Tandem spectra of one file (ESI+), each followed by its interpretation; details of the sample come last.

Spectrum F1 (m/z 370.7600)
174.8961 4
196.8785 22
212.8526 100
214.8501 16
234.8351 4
Reads as inorganic or metal-containing ion. (p = 0.80). tR 0.2 min.

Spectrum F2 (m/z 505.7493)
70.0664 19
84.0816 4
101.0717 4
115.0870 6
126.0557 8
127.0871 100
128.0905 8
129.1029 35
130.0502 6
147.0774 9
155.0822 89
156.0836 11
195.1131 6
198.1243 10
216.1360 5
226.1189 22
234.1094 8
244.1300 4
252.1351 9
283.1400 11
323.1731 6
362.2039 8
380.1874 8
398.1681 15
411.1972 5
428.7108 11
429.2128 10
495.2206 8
Fragments with one fitting formula: 130.0502 C5H8NO3+, 115.0870 C5H11N2O+, 70.0664 C4H8N+. Possible markers: 70.0664 (proline immonium). tR 0.5 min.

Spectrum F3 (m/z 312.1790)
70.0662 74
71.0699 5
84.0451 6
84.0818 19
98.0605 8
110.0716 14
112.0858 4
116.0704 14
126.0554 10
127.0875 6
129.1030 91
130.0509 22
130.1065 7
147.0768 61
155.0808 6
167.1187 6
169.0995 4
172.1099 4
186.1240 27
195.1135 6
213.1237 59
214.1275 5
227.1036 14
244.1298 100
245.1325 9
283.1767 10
Fragments with one fitting formula: 116.0704 C5H10NO2+, 84.0818 C5H10N+, 84.0451 C4H6NO+, 70.0662 C4H8N+. Possible markers: 84.0818 (lysine or pipecolate immonium), 70.0662 (proline immonium). tR 0.5 min.

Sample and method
Sample origin: Homo sapiens
Mass spectrometer: maXis
Sample: extract: methanol; material: saliva; time: time point 7
Project: SEED - Saliva Metabolomics
Repository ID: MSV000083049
